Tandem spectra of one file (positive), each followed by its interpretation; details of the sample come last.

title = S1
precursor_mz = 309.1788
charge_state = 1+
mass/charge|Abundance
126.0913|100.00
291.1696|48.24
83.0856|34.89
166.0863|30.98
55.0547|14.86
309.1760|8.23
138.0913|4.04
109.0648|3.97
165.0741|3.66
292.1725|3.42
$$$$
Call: Mass differences fit H2O to 291.1696. Ranked ion formulas (unconfirmed): C16H25N2O4+ 0.80; C14H26N2NaO4+ 0.11. If right, neutral C16H24N2O4, [M+H]+. If C16H25N2O4+: peaks explained: 291.1696 C16H23N2O3+, 166.0863 C9H12NO2+, 138.0913 C8H12NO+, 126.0913 C7H12NO+, 83.0856 C6H11+, 55.0547 C4H7+. Elutes at 2.6 min.

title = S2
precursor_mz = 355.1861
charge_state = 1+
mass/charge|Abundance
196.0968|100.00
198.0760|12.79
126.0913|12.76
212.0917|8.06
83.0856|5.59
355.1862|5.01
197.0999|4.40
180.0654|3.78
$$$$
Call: Tentative composition C20H28NaO4+. This ion alone may not settle the call. Much of the strong signal is not assigned to this ion. Elutes at 2.6 min.

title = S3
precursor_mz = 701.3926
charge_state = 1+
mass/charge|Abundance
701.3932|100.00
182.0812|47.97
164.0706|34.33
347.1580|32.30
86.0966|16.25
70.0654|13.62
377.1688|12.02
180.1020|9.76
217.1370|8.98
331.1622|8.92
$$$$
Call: By mass alone: 86.0966 C5H12N+, 70.0654 C4H8N+. Elutes at 2.6 min.

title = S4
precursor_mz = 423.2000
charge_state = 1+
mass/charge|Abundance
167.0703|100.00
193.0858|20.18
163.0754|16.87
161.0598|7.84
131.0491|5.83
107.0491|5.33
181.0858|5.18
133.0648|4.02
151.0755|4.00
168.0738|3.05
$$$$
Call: Tentatively 5,5'-Dimethoxysecoisolariciresinol, COc1cc(CC(CO)C(CO)Cc2cc(OC)c(O)c(OC)c2)cc(OC)c1O (C22H30O8, [M+H]+). Class: Dibenzylbutane lignans. (p = 0.56). Elutes at 2.6 min.
Chance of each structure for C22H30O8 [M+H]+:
5,5'-Dimethoxysecoisolariciresinol, COc1cc(CC(CO)C(CO)Cc2cc(OC)c(O)c(OC)c2)cc(OC)c1O, p=0.56
COc1cc(CC(O)C(O)CC(O)CCc2cc(OC)c(O)c(OC)c2)ccc1O, p=0.04
not listed, p=0.40
Peak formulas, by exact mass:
107.0491 C7H7O+
131.0491 C9H7O+
133.0648 C9H9O+
151.0755 C9H11O2+
161.0598 C10H9O2+
163.0754 C10H11O2+
167.0703 C9H11O3+
181.0858 C10H13O3+
193.0858 C11H13O3+

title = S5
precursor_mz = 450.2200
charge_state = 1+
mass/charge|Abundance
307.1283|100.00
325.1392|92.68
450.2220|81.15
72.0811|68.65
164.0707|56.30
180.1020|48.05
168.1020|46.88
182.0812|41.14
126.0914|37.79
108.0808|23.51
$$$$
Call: By mass alone: 108.0808 C7H10N+, 72.0811 C4H10N+. Ranked ion formulas (unconfirmed): C23H30F2N3O4+ 0.10. Elutes at 2.6 min.

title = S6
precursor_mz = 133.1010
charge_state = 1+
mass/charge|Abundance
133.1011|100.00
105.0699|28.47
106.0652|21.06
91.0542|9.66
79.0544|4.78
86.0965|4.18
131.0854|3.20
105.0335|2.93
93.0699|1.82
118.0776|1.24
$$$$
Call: Mass differences fit C2H4 to 105.0699, C3H6 to 91.0542. By mass alone: 131.0854 C10H11+, 105.0699 C8H9+, 93.0699 C7H9+, 91.0542 C7H7+, 79.0544 C6H7+. Elutes at 2.6 min.

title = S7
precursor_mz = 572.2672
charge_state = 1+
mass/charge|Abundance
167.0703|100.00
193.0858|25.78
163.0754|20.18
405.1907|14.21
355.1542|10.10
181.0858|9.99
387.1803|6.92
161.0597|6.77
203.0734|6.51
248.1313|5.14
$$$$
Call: [M+NH4]+ of C27H38O12; a weak lead is Ssioriside, COc1cc(CC(CO)C(COC2OCC(O)C(O)C2O)Cc2cc(OC)c(O)c(OC)c2)cc(OC)c1O or something close to it. Class: Lignan glycosides. (p = 0.69). Elutes at 2.6 min.
Chance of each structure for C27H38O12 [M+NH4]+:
Ssioriside, COc1cc(CC(CO)C(COC2OCC(O)C(O)C2O)Cc2cc(OC)c(O)c(OC)c2)cc(OC)c1O, p=0.69
not listed, p=0.31
Peak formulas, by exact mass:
161.0597 C10H9O2+
163.0754 C10H11O2+
167.0703 C9H11O3+
181.0858 C10H13O3+
193.0858 C11H13O3+
405.1907 C22H29O7+

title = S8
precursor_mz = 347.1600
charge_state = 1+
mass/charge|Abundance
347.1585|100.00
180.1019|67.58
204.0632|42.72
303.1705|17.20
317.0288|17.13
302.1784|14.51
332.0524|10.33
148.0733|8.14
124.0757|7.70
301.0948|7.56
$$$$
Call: Mass differences fit CO2 to 303.1705. Elutes at 2.6 min.

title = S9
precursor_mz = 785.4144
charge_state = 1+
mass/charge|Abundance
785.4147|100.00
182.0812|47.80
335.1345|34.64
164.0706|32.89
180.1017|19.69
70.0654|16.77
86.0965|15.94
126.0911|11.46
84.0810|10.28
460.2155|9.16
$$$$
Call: By mass alone: 86.0965 C5H12N+, 84.0810 C5H10N+, 70.0654 C4H8N+. Elutes at 2.6 min.

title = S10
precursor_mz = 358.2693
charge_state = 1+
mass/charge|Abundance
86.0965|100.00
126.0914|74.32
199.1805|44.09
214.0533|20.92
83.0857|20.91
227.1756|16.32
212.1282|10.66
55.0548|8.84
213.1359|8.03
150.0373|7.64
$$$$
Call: [M+H]+ of C18H35N3O4; a weak lead is Leu-Leu-Ile, CCC(C)C(NC(=O)C(CC(C)C)NC(=O)C(N)CC(C)C)C(=O)O or something close to it. (p = 0.51). Elutes at 2.6 min.
Peak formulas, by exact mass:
55.0548 C4H7+
83.0857 C6H11+
86.0965 C5H12N+
126.0914 C7H12NO+
199.1805 C11H23N2O+
212.1282 C11H18NO3+
227.1756 C12H23N2O2+

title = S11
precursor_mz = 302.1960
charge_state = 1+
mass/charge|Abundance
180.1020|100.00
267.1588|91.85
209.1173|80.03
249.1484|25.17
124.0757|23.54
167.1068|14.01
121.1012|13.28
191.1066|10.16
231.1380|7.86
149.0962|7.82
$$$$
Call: Ion formula C15H28NO5+; adduct and structure open. (p = 0.99). Elutes at 2.6 min.
Peak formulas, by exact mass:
149.0962 C10H13O+
167.1068 C10H15O2+
191.1066 C12H15O2+
209.1173 C12H17O3+
231.1380 C15H19O2+
249.1484 C15H21O3+
267.1588 C15H23O4+

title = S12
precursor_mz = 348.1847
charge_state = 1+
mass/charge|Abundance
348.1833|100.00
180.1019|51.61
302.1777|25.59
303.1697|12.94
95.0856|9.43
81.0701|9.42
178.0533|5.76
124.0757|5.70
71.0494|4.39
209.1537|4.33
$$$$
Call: By mass alone: 95.0856 C7H11+, 81.0701 C6H9+. Ranked ion formulas (unconfirmed): C16H30NO5S+ 0.28. Elutes at 2.7 min.

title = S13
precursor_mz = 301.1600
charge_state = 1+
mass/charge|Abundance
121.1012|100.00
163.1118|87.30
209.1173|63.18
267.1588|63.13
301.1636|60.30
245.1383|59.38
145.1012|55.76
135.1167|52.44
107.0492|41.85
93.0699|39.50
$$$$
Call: By mass alone: 145.1012 C11H13+, 93.0699 C7H9+. Elutes at 2.7 min.

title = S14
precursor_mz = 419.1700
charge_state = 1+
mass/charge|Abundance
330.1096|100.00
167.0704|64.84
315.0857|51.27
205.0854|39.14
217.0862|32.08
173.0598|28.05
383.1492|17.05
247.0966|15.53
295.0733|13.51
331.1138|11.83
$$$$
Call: [M+H]+ of C22H26O8; probably syringaresinol, COc1cc(C2OCC3C(c4cc(OC)c(O)c(OC)c4)OCC23)cc(OC)c1O or a near isomer. (p = 0.78). Elutes at 2.7 min.
Chance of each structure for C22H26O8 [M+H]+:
syringaresinol, COc1cc(C2OCC3C(c4cc(OC)c(O)c(OC)c4)OCC23)cc(OC)c1O, p=0.41
not listed, p=0.59
Peak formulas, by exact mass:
167.0704 C9H11O3+
173.0598 C11H9O2+
205.0854 C12H13O3+
217.0862 C13H13O3+
247.0966 C14H15O4+
315.0857 C17H15O6+
330.1096 C18H18O6+•
383.1492 C22H23O6+

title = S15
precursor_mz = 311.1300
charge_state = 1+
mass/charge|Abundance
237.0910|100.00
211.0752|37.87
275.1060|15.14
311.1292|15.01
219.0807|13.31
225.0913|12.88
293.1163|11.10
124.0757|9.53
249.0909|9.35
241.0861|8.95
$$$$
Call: Ion C19H19O4+, likely [M+H]+ of C19H18O4; structure open. (p = 0.84). Elutes at 2.7 min.
Chance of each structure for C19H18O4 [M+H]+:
O=C1CCc2ccc(O)c(c2)-c2cc(ccc2O)CCC2OC12, p=0.18
O=C1C=CCCc2ccc(O)c(c2)-c2cc(ccc2O)CC1O, p=0.07
O=C1Cc2ccc(O)c(c2)-c2cc(ccc2O)CCCC2OC12, p=0.05
O=C1C=CC(O)Cc2ccc(O)c(c2)-c2cc(ccc2O)CC1, p=0.03
not listed, p=0.67
Peak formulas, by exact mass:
211.0752 C14H11O2+
219.0807 C16H11O+
225.0913 C15H13O2+
237.0910 C16H13O2+
241.0861 C15H13O3+
249.0909 C17H13O2+
275.1060 C19H15O2+
293.1163 C19H17O3+
311.1292 C19H19O4+ (precursor)

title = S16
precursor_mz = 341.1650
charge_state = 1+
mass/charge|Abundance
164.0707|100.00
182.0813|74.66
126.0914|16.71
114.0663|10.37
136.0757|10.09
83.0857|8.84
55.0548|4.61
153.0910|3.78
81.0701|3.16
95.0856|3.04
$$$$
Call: By mass alone: 83.0857 C6H11+. Ranked ion formulas (unconfirmed): C15H25N4O3S+ 0.12. Elutes at 2.7 min.

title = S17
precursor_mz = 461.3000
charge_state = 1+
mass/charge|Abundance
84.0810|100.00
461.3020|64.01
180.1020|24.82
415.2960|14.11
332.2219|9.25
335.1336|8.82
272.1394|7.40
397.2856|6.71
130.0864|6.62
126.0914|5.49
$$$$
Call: Mass differences fit CH2O2 to 415.2960. Ranked ion formulas (unconfirmed): C26H41N2O5+ 0.81. If right, neutral C26H40N2O5, [M+H]+. If C26H41N2O5+: fragments: 415.2960 C25H39N2O3+, 397.2856 C25H37N2O2+, 332.2219 C20H30NO3+, 180.1020 C10H14NO2+, 130.0864 C6H12NO2+, 126.0914 C7H12NO+, 84.0810 C5H10N+. Elutes at 2.7 min.

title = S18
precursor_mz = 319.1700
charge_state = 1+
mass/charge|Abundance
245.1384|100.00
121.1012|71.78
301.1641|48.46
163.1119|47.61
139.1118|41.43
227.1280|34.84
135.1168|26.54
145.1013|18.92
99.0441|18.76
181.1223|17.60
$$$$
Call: By mass alone: 145.1013 C11H13+. Elutes at 2.7 min.

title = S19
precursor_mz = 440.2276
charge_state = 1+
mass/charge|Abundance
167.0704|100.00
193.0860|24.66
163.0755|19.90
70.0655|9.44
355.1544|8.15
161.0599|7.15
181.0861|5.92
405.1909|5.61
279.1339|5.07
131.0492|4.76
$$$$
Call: Tentatively 5,5'-Dimethoxysecoisolariciresinol, COc1cc(CC(CO)C(CO)Cc2cc(OC)c(O)c(OC)c2)cc(OC)c1O (C22H30O8, [M+NH4]+). Class: Dibenzylbutane lignans. (p = 0.53). Elutes at 2.7 min.
Chance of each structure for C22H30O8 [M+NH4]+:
5,5'-Dimethoxysecoisolariciresinol, COc1cc(CC(CO)C(CO)Cc2cc(OC)c(O)c(OC)c2)cc(OC)c1O, p=0.53
not listed, p=0.47
Peak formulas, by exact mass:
131.0492 C9H7O+
161.0599 C10H9O2+
163.0755 C10H11O2+
167.0704 C9H11O3+
181.0861 C10H13O3+
193.0860 C11H13O3+
355.1544 C21H23O5+
405.1909 C22H29O7+

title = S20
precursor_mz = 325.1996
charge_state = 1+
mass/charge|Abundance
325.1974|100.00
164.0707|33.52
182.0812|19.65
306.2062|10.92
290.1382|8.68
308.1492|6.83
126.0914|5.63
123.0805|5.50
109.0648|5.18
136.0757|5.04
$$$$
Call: Unknown. Elutes at 2.7 min.

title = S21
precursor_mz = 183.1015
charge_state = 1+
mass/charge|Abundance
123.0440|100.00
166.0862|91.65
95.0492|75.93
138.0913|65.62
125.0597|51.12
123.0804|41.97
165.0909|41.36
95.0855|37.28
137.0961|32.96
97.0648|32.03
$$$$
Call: Ion C10H15O3+, likely [M+H]+ of C10H14O3; structure open. (p = 0.76). Elutes at 2.7 min.
Chance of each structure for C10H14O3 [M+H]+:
Ramulosin, CC1CC2CCCC(O)=C2C(=O)O1, p=0.05
Xylariolide F, Cc1oc(=O)ccc1CCC(C)O, p=0.05
not listed, p=0.90
Peak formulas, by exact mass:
95.0492 C6H7O+
95.0855 C7H11+
97.0648 C6H9O+
123.0440 C7H7O2+
123.0804 C8H11O+
125.0597 C7H9O2+
137.0961 C9H13O+
165.0909 C10H13O2+

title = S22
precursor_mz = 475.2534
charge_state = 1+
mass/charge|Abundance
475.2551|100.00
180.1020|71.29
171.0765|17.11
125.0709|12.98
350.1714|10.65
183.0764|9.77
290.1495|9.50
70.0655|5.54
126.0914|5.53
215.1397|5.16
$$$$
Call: By mass alone: 70.0655 C4H8N+. Ranked ion formulas (unconfirmed): C24H35N4O6+ 0.08. Elutes at 2.7 min.

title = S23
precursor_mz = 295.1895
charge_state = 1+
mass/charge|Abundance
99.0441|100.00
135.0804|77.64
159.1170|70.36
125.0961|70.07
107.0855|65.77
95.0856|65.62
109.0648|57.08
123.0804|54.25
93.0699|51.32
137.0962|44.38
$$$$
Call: Ion C17H27O4+, likely [M+H]+ of C17H26O4; structure open. (p = 0.81). Elutes at 2.8 min.
Peak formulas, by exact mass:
93.0699 C7H9+
95.0856 C7H11+
99.0441 C5H7O2+
107.0855 C8H11+
109.0648 C7H9O+
123.0804 C8H11O+
125.0961 C8H13O+
135.0804 C9H11O+
137.0962 C9H13O+
159.1170 C12H15+

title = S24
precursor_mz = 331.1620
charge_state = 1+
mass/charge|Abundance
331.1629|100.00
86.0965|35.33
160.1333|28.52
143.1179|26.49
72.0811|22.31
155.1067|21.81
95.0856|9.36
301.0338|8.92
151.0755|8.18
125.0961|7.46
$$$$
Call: By mass alone: 95.0856 C7H11+, 86.0965 C5H12N+, 72.0811 C4H10N+. Elutes at 2.8 min.

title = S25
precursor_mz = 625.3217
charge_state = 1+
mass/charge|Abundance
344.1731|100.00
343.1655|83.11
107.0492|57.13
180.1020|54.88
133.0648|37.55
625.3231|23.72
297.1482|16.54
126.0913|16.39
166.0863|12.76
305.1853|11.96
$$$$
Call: Ion C33H45N4O8+, likely [M+H]+ of C33H44N4O8; structure open. Class: Tetrapyrroles and derivatives. (p = 0.86). Elutes at 2.8 min.
Peak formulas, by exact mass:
107.0492 C7H7O+
126.0913 C7H12NO+
133.0648 C9H9O+
166.0863 C9H12NO2+
180.1020 C10H14NO2+
297.1482 C19H21O3+
305.1853 C17H25N2O3+
343.1655 C19H23N2O4+
344.1731 C19H24N2O4+•
625.3231 C33H45N4O8+ (precursor)

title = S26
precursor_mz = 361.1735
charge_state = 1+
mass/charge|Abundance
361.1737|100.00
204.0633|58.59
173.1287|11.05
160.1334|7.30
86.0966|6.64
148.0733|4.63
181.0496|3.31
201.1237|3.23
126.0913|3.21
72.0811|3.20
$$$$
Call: By mass alone: 86.0966 C5H12N+, 72.0811 C4H10N+. Elutes at 2.8 min.

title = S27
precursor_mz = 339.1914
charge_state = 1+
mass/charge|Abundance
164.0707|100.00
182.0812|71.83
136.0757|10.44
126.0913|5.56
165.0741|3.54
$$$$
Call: Ion C17H27N2O5+, likely [M+H]+ of C17H26N2O5; structure open. Class: Carboxylic acids and derivatives. A better scan would help confirm this. (p = 0.86). Elutes at 2.8 min.
Peak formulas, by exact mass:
126.0913 C7H12NO+
136.0757 C8H10NO+
164.0707 C9H10NO2+
182.0812 C9H12NO3+

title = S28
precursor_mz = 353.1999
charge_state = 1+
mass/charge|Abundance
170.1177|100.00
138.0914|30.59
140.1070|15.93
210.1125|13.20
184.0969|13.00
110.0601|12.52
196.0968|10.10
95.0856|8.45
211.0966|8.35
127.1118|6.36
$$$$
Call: By mass alone: 95.0856 C7H11+. Elutes at 2.8 min.

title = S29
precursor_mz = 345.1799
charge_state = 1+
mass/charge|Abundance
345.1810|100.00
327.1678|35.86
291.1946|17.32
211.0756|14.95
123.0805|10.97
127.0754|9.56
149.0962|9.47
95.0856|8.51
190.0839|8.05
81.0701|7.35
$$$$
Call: Tentative composition C19H25N2O4+. (p = 0.53). Elutes at 2.8 min.
Chance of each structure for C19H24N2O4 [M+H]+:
COc1ccccc1N1CCN(CC(O)c2ccc(O)c(O)c2)CC1, p=0.19
COc1ccc(-c2noc(C(=O)N3CCCCCC3)c2C(C)O)cc1, p=0.07
not listed, p=0.74
Peak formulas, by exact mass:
81.0701 C6H9+
95.0856 C7H11+
123.0805 C8H11O+
127.0754 C7H11O2+
149.0962 C10H13O+
211.0756 C14H11O2+
345.1810 C19H25N2O4+ (precursor)

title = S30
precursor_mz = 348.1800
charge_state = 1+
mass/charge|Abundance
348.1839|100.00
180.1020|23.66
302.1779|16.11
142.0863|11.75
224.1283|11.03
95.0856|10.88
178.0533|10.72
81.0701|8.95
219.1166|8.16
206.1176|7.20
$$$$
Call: By mass alone: 95.0856 C7H11+, 81.0701 C6H9+. Elutes at 2.8 min.

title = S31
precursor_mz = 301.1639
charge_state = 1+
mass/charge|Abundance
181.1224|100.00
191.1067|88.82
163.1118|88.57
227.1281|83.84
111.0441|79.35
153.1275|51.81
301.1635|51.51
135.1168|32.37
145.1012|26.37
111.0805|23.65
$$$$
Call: Tentative composition C15H25O6+. (p = 0.88). Elutes at 2.9 min.
Peak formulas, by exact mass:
111.0441 C6H7O2+
111.0805 C7H11O+
145.1012 C11H13+
153.1275 C10H17O+
163.1118 C11H15O+
181.1224 C11H17O2+
191.1067 C12H15O2+
227.1281 C12H19O4+
301.1635 C15H25O6+ (precursor)

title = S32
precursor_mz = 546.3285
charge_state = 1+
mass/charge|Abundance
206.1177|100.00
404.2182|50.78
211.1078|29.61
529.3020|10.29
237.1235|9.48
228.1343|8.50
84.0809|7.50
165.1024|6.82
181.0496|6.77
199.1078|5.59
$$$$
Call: Ion C28H44N5O6+, likely [M+H]+ of C28H43N5O6; structure open. Class: Polypeptides. A better scan would help confirm this. (p = 0.91). Elutes at 2.9 min.
Peak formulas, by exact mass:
84.0809 C5H10N+
165.1024 C9H13N2O+
181.0496 C9H9O4+
199.1078 C9H15N2O3+
206.1177 C12H16NO2+
211.1078 C10H15N2O3+
228.1343 C10H18N3O3+
237.1235 C12H17N2O3+
404.2182 C21H30N3O5+
529.3020 C28H41N4O6+

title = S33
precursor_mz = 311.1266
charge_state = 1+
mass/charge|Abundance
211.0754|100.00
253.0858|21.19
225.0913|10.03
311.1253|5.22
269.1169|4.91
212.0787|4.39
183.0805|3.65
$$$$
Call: Tentative composition C19H19O4+. A better scan would help confirm this. (p = 0.85). Elutes at 2.9 min.
Peak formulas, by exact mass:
211.0754 C14H11O2+
225.0913 C15H13O2+
253.0858 C16H13O3+
269.1169 C17H17O3+
311.1253 C19H19O4+ (precursor)

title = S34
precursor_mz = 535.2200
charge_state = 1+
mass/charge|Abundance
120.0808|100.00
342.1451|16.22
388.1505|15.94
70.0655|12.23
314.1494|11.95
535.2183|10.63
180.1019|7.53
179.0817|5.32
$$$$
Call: Tentative composition C28H31N4O7+. (p = 0.66). Elutes at 2.9 min.
Peak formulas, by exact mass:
70.0655 C4H8N+
120.0808 C8H10N+
179.0817 C9H11N2O2+
180.1019 C10H14NO2+
314.1494 C17H20N3O3+
342.1451 C18H20N3O4+
388.1505 C19H22N3O6+
535.2183 C28H31N4O7+ (precursor)

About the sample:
Organism or sample type: Homo sapiens
Acquired on: Q Exactive
Study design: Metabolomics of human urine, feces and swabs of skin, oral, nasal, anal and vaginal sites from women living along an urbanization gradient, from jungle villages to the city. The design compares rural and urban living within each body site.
Extract: ethanol-water (9:1)
Method: C18 positive ESI, Q Exactive
Material: feces
Clinical group: healthy
Dataset: Amerindians UrbanizationGradient
Keywords: feces, urine, skin, urban
Repository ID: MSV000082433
